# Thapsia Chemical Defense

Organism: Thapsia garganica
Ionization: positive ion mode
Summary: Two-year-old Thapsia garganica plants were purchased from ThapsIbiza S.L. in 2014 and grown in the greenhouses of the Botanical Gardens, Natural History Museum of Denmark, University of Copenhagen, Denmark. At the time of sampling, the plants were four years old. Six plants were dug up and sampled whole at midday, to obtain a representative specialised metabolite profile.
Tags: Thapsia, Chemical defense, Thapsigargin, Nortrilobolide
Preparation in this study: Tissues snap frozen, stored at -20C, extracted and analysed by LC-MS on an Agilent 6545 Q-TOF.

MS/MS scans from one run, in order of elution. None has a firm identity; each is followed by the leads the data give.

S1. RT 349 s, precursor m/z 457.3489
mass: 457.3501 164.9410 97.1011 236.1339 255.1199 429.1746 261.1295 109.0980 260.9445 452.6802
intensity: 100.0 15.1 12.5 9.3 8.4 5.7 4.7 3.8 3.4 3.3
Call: Low-mass fragments fit 97.1011 C7H13+. No confident formula. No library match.

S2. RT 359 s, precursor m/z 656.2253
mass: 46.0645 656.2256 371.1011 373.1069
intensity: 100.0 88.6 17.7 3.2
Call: Low-mass fragments fit 46.0645 C2H8N+. Ranked ion formulas (unconfirmed): C40H34NO8+ 0.12. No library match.

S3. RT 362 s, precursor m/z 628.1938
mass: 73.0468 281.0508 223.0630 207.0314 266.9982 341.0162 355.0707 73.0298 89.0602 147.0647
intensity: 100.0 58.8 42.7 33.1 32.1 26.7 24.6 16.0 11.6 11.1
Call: Low-mass fragments fit 89.0602 C4H9O2+. No confident formula. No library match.

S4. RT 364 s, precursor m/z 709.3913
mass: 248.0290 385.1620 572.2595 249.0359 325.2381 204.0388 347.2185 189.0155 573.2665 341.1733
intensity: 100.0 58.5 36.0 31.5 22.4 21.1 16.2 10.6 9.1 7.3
annotation: - - - [C10H10NaO6+] [C19H33O4+] [C9H9NaO4+•] - [C8H6NaO4+] - -
Call: Tentative composition C39H58NaO10+. (p = 0.51)

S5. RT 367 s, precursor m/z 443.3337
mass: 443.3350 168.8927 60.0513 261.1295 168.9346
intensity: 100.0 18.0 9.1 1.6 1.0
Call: Tentative composition C23H48NaO6+. A better scan would help confirm this.

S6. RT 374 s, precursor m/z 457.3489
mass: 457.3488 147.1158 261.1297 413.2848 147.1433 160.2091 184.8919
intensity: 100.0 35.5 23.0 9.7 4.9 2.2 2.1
annotation: [C24H50NaO6+ precursor] [C11H15+] [C10H22NaO6+] [C21H42NaO6+ (loss of C3H8)] - - -
Call: [M+Na]+ of C24H50O6; a weak lead is CCCCCCCCCCCCCCOCCOCCOCCOCCOCCO or something close to it. A better scan would help confirm this. (p = 0.60).
Possible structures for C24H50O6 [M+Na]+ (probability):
CCCCCCCCCCCCCCOCCOCCOCCOCCOCCO (60%)
none of these (40%)

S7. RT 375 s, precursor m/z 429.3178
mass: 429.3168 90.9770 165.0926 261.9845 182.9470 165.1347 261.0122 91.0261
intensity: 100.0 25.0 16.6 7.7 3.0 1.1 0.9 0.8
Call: Tentative composition C22H46NaO6+. A better scan would help confirm this.

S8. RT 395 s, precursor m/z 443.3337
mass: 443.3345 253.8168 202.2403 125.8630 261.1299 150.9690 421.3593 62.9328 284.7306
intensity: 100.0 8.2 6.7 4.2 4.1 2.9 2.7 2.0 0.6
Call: Tentative composition C23H48NaO6+. A better scan would help confirm this.

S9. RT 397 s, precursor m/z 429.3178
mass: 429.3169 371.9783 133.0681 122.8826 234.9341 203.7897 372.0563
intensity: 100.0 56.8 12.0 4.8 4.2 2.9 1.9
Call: Tentative composition C22H46NaO6+. A better scan would help confirm this.

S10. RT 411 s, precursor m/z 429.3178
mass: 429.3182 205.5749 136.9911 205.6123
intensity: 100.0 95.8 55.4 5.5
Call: Tentative composition C22H46NaO6+. A better scan would help confirm this.

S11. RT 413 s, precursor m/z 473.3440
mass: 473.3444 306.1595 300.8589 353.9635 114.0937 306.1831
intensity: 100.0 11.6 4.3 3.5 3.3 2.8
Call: Tentative composition C24H50NaO7+. A better scan would help confirm this.

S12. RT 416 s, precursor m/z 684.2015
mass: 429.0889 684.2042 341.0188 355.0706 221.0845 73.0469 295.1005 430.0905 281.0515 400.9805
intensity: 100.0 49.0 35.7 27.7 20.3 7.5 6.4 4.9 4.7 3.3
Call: Reads as siloxane background ion. (p = 0.95)

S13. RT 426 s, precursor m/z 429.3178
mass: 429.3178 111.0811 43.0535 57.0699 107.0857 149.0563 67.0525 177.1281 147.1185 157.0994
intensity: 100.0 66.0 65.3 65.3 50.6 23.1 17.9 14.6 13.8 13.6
annotation: [C22H46NaO6+ precursor] [C7H11O+] [C3H7+] [C4H9+] [C8H11+] - - [C12H17O+] - -
Call: Tentative composition C22H46NaO6+. A better scan would help confirm this. (p = 0.72)

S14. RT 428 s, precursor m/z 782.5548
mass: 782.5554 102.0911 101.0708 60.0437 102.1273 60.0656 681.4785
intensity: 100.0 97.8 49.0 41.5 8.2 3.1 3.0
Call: Low-mass fragments fit 102.1273 C6H16N+, 101.0708 C4H9N2O+, 60.0437 C2H6NO+. No confident formula. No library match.

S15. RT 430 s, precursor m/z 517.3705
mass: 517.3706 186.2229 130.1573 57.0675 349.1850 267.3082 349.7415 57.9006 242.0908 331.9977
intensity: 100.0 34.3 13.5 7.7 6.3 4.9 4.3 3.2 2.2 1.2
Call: Tentative composition C26H54NaO8+. This ion alone may not settle the call.

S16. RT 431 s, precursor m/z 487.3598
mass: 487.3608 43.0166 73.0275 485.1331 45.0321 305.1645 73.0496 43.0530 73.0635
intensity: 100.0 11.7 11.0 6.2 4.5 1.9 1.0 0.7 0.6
annotation: [C25H52NaO7+ precursor] [C2H3O+] [C3H5O2+] - [C2H5O+] - - [C3H7+] [C4H9O+]
Call: Likely formula C25H52O7 ([M+Na]+, ion C25H52NaO7+). A better scan would help confirm this. (p = 0.72).
Possible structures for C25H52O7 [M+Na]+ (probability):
CCCCCCCCCCCCCOCCOCCOCCOCCOCCOCCO (38%)
CC(C)CCCCCCCCCCOCCOCCOCCOCCOCCOCCO (4%)
none of these (58%)

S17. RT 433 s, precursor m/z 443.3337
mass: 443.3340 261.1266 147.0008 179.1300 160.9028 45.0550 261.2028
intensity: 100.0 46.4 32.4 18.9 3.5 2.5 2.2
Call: Tentative composition C23H48NaO6+. A better scan would help confirm this.

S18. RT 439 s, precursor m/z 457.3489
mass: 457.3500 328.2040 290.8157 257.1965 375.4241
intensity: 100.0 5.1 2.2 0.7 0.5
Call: Tentative composition C24H50NaO6+. A better scan would help confirm this.

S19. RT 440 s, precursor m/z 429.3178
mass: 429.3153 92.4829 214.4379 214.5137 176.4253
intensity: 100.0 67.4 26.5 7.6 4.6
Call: Tentative composition C22H46NaO6+. A better scan would help confirm this.

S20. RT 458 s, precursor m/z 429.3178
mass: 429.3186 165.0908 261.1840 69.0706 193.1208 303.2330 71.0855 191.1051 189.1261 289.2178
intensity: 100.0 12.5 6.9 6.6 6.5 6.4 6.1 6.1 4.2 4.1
annotation: [C22H46NaO6+ precursor] [C10H13O2+] - [C5H9+] [C12H17O2+] - [C5H11+] - [C13H17O+] -
Call: Likely formula C22H46O6 ([M+Na]+, ion C22H46NaO6+). Likely class: Organooxygen compounds. A better scan would help confirm this. (p = 0.83).
Possible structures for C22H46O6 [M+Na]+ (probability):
Laureth-5, CCCCCCCCCCCCOCCOCCOCCOCCOCCO (18%)
CCCCCCCCCCC(C)OCCOCCOCCOCCOCCO (8%)
CCCCCCCCC(C)CCOCCOCCOCCOCCOCCO (4%)
none of these (70%)

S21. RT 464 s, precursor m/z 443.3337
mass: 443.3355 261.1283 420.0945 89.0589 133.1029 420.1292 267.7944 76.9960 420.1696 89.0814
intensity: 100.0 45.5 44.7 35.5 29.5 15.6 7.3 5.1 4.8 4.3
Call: Tentative composition C23H48NaO6+. A better scan would help confirm this.

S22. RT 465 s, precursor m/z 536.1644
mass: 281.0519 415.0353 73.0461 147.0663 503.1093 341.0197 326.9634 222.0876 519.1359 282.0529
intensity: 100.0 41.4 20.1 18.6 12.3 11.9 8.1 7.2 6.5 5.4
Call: Reads as siloxane background ion. (p = 0.95)

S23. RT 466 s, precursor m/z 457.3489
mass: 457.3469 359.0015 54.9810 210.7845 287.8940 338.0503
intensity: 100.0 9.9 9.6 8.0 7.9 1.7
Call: Tentative composition C24H50NaO6+. A better scan would help confirm this.

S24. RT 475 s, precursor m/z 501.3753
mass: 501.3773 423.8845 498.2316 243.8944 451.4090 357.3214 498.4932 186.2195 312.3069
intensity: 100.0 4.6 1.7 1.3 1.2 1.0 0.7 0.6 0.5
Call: Tentative composition C26H54NaO7+. A better scan would help confirm this.

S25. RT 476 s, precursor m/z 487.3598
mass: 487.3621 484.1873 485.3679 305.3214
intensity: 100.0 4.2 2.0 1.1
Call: Tentative composition C25H52NaO7+. A better scan would help confirm this.

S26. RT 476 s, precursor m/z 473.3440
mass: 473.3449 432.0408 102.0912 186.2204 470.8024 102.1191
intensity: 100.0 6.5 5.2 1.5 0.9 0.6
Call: Tentative composition C24H50NaO7+. A better scan would help confirm this.

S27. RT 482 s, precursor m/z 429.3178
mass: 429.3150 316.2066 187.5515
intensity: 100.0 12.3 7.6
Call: Tentative composition C22H46NaO6+. A better scan would help confirm this.

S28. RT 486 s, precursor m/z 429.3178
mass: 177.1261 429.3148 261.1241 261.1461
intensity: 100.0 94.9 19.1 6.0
annotation: [C12H17O+] [C22H46NaO6+ precursor] - -
Call: Tentative composition C22H46NaO6+. A better scan would help confirm this. (p = 0.86)

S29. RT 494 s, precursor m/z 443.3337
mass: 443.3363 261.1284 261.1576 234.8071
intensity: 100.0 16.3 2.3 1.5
annotation: [C23H48NaO6+ precursor] [C10H22NaO6+] - -
Call: Tentative composition C23H48NaO6+. (p = 0.59).
Possible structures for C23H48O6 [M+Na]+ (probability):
2-[2-[2-[2-(2-tridecoxyethoxy)ethoxy]ethoxy]ethoxy]ethanol, CCCCCCCCCCCCCOCCOCCOCCOCCOCCO (37%)
none of these (63%)

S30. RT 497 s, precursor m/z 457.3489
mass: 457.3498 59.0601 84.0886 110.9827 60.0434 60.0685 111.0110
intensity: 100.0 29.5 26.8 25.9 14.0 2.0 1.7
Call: Tentative composition C24H50NaO6+. A better scan would help confirm this.

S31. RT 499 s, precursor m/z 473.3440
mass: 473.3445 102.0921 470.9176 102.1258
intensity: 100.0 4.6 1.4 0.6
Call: Tentative composition C24H50NaO7+. A better scan would help confirm this.

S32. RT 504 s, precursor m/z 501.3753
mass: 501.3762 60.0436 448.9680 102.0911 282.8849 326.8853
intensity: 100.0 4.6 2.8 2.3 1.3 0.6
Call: Tentative composition C26H54NaO7+. A better scan would help confirm this.

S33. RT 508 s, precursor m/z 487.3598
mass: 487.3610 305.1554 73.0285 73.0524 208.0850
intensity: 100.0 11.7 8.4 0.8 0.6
annotation: [C25H52NaO7+ precursor] [C12H26NaO7+] [C3H5O2+] - -
Call: Likely formula C25H52O7 ([M+Na]+, ion C25H52NaO7+). A better scan would help confirm this. (p = 0.76).
Possible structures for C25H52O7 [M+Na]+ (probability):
CCCCCCCCCCCCCOCCOCCOCCOCCOCCOCCO (35%)
CC(C)CCCCCCCCCCOCCOCCOCCOCCOCCOCCO (4%)
none of these (61%)

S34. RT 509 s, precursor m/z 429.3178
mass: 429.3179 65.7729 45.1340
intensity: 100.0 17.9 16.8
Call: Tentative composition C22H46NaO6+. A better scan would help confirm this.
